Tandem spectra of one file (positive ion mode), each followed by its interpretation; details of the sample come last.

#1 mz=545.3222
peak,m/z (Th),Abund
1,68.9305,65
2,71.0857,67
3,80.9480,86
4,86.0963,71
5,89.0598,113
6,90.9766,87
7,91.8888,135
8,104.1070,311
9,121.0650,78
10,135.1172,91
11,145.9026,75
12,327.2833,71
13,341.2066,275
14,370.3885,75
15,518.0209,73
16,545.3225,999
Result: By mass alone: 135.1172 C10H15+, 121.0650 C8H9O+, 104.1070 C5H14NO+, 89.0598 C4H9O2+, 86.0963 C5H12N+, 71.0857 C5H11+. RT 5.8 min.

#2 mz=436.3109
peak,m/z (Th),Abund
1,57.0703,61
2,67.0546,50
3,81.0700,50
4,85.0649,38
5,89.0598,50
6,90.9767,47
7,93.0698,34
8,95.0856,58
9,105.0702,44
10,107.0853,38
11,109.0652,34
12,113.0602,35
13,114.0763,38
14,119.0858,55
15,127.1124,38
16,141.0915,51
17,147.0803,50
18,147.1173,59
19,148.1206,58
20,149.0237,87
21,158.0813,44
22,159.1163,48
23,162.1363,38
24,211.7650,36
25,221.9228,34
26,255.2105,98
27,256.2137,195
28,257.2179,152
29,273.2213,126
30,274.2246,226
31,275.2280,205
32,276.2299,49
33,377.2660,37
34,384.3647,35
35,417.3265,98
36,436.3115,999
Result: By mass alone: 158.0813 C7H12NO3+, 147.1173 C11H15+, 141.0915 C8H13O2+, 127.1124 C8H15O+, 119.0858 C9H11+, 113.0602 C6H9O2+, 109.0652 C7H9O+, 107.0853 C8H11+, 105.0702 C8H9+, 95.0856 C7H11+, 93.0698 C7H9+, 89.0598 C4H9O2+, 85.0649 C5H9O+, 81.0700 C6H9+, 67.0546 C5H7+, 57.0703 C4H9+. RT 5.9 min.

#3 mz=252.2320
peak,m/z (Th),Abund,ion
1,51.0429,24,
2,55.0547,44,C4H7+
3,56.0151,26,
4,57.0704,110,C4H9+
5,59.0496,41,C3H7O+
6,63.0368,32,
7,69.0703,66,C5H9+
8,81.0700,52,C6H9+
9,83.0493,30,C5H7O+
10,83.0857,67,C6H11+
11,93.0699,42,C7H9+
12,95.0493,45,C6H7O+
13,95.0855,100,C7H11+
14,96.9350,36,
15,97.1013,87,C7H13+
16,109.1013,76,C8H13+
17,121.1016,34,C9H13+
18,123.0806,37,C8H11O+
19,123.1170,47,C9H15+
20,133.1015,42,C10H13+
21,135.1170,89,C10H15+
22,137.1329,47,C10H17+
23,179.1430,36,C12H19O+ (loss of C4H11N)
24,184.8893,306,
25,185.8891,42,
26,252.2322,999,precursor
Result: Ion formula probably C16H30NO+. RT 5.9 min.

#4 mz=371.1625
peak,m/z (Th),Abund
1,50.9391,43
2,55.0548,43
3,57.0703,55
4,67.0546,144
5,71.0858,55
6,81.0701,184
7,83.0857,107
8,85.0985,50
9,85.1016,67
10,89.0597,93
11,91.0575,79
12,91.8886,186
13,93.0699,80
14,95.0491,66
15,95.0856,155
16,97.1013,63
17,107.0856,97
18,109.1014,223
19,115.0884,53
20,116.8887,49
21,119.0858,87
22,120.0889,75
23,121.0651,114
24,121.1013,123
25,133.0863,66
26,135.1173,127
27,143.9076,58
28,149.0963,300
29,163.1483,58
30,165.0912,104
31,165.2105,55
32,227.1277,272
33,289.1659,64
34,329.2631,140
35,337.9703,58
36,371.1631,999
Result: By mass alone: 163.1483 C12H19+, 149.0963 C10H13O+, 135.1173 C10H15+, 133.0863 C6H13O3+, 121.1013 C9H13+, 121.0651 C8H9O+, 119.0858 C9H11+, 109.1014 C8H13+, 107.0856 C8H11+, 97.1013 C7H13+, 95.0856 C7H11+, 95.0491 C6H7O+, 93.0699 C7H9+, 89.0597 C4H9O2+, 85.1016 C6H13+, 83.0857 C6H11+, 81.0701 C6H9+, 71.0858 C5H11+, 67.0546 C5H7+, 57.0703 C4H9+, 55.0548 C4H7+. RT 5.9 min.

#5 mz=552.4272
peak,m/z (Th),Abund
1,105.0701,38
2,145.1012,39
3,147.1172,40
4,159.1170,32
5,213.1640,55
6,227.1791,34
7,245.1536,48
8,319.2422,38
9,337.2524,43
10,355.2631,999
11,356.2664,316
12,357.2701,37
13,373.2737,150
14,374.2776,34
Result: Composition C32H58NO6+; not identified further. Some main peaks are unassigned, so the spectrum may be mixed. RT 6.3 min.

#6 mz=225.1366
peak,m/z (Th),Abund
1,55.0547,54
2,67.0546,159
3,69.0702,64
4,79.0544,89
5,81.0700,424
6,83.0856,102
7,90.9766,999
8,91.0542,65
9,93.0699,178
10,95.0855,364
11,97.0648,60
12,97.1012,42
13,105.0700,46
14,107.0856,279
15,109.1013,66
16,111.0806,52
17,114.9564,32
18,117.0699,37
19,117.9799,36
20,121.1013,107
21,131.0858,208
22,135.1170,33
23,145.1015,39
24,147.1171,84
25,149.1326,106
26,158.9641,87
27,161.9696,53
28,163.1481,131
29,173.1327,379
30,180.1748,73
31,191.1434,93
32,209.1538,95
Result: By mass alone: 173.1327 C13H17+, 149.1326 C11H17+, 147.1171 C11H15+, 131.0858 C10H11+, 121.1013 C9H13+, 109.1013 C8H13+, 107.0856 C8H11+, 95.0855 C7H11+, 93.0699 C7H9+, 91.0542 C7H7+, 83.0856 C6H11+, 81.0700 C6H9+, 79.0544 C6H7+, 69.0702 C5H9+, 67.0546 C5H7+, 55.0547 C4H7+. RT 6.9 min.

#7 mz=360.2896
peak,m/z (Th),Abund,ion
1,55.0547,76,C4H7+
2,57.0339,42,C3H5O+
3,57.0704,119,C4H9+
4,59.0496,64,C3H7O+
5,67.0546,76,C5H7+
6,69.0702,107,C5H9+
7,71.0859,124,C5H11+
8,80.0497,46,C5H6N+
9,80.9480,76,
10,81.0701,72,C6H9+
11,83.0856,77,C6H11+
12,85.1013,45,C6H13+
13,95.0855,112,C7H11+
14,97.0650,158,C6H9O+
15,99.0441,59,C5H7O2+
16,101.0598,55,C5H9O2+
17,107.0859,46,C8H11+
18,109.1011,71,C8H13+
19,111.0801,37,
20,113.0598,56,C6H9O2+
21,115.0754,39,
22,121.1015,49,C9H13+
23,123.1170,45,C9H15+
24,126.0554,57,C6H8NO2+
25,127.0757,50,C7H11O2+
26,138.0553,999,C7H8NO2+
27,139.0585,78,
28,145.1015,45,C11H13+
29,152.0704,41,C8H10NO2+
30,163.0753,72,C10H11O2+
31,169.0857,52,
32,178.0862,76,C10H12NO2+
33,180.1026,40,
34,184.8892,68,
35,235.1712,38,
36,360.2897,552,precursor
Result: Ion formula probably C23H38NO2+. RT 7.0 min.

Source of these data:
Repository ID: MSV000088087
